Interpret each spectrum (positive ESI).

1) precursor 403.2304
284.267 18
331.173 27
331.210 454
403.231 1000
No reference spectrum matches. Ranked ion formulas (unconfirmed): C24H35O3S+ (42% of fragment height). Eluted at 22.8 min.

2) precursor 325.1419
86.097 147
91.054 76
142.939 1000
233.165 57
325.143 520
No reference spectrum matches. No confident formula. Fragments with one fitting formula: 91.054 C7H7+, 86.097 C5H12N+. Eluted at 23.1 min.

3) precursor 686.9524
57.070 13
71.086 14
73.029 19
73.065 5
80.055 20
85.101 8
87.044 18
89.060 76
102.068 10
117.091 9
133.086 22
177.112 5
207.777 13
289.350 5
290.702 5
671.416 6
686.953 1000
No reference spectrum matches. No confident formula. Fragments with one fitting formula: 133.086 C6H13O3+, 117.091 C6H13O2+, 89.060 C4H9O2+, 87.044 C4H7O2+, 85.101 C6H13+, 73.065 C4H9O+, 73.029 C3H5O2+, 71.086 C5H11+, 57.070 C4H9+. Often a marker: 133.086 (polyethylene glycol unit), 89.060 (polyethylene glycol unit); isomers are possible. Eluted at 23.3 min.

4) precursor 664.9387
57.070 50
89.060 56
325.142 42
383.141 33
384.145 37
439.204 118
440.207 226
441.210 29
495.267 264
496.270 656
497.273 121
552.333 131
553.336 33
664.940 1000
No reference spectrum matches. No confident formula. Fragments with one fitting formula: 89.060 C4H9O2+, 57.070 C4H9+. Eluted at 23.3 min.

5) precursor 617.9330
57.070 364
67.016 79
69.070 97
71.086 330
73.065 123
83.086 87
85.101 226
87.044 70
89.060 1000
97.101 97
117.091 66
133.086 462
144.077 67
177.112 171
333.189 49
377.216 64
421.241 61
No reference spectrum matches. No confident formula. Fragments with one fitting formula: 133.086 C6H13O3+, 117.091 C6H13O2+, 97.101 C7H13+, 89.060 C4H9O2+, 87.044 C4H7O2+, 85.101 C6H13+, 83.086 C6H11+, 73.065 C4H9O+, 71.086 C5H11+, 69.070 C5H9+, 57.070 C4H9+. Often a marker: 133.086 (polyethylene glycol unit), 89.060 (polyethylene glycol unit); isomers are possible. Eluted at 23.4 min.

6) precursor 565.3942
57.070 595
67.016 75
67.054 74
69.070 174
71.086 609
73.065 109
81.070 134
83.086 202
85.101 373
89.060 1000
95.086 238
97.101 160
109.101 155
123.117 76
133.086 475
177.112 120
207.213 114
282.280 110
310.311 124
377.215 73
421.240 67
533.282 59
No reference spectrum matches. Ranked ion formulas (unconfirmed): C30H53N4O6+ (90% of fragment height). Fragments with one fitting formula: 133.086 C6H13O3+, 123.117 C9H15+, 109.101 C8H13+, 97.101 C7H13+, 95.086 C7H11+, 89.060 C4H9O2+, 85.101 C6H13+, 83.086 C6H11+, 81.070 C6H9+, 73.065 C4H9O+, 71.086 C5H11+, 69.070 C5H9+, 67.054 C5H7+, 57.070 C4H9+. Often a marker: 133.086 (polyethylene glycol unit), 89.060 (polyethylene glycol unit); isomers are possible. Eluted at 23.4 min.

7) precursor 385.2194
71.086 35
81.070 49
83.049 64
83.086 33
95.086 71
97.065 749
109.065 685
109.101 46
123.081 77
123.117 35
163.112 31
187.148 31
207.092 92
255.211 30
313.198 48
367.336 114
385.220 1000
Tentative composition C24H33O2S+. (p = 0.56). Eluted at 24.0 min.
Assigned peaks: 385.220: C24H33O2S+ (precursor); 313.198: C21H29S+ loss of C3H4O2; 255.211: C19H27+ loss of C5H6O2S; 187.148: C14H19+ loss of C10H14O2S; 163.112: C11H15O+; 123.117: C9H15+; 123.081: C8H11O+; 109.101: C8H13+; 109.065: C7H9O+; 97.065: C6H9O+; 95.086: C7H11+; 83.086: C6H11+; 83.049: C5H7O+; 81.070: C6H9+; 71.086: C5H11+
Ranked candidates: Spiroxasone, CC(=O)SC1CC2=CC(=O)CCC2(C)C2CCC3(C)C(CCC34CCCO4)C12 as [M+H-H2O]+: 8%; CC12CCC(=O)C=C1CC(C(=S)C=O)C1C2CCC2(C)C1CCC21CCC1 as [M+H]+: 7%; none of these: 85%

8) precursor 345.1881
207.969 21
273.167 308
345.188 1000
Tentative composition C15H30NaO7+. A better scan would help confirm this. (p = 0.77). Eluted at 24.3 min.
Assigned peaks: 345.188: C15H30NaO7+ (precursor); 273.167: C12H26NaO5+ loss of C3H4O2

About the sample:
Instrument: Q Exactive HF
Method: LC-HRMS Q Exactive HF, positive mode
Extract: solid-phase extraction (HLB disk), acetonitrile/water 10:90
Setting: river, Luxembourg monitoring
Material: river surface water
Dataset: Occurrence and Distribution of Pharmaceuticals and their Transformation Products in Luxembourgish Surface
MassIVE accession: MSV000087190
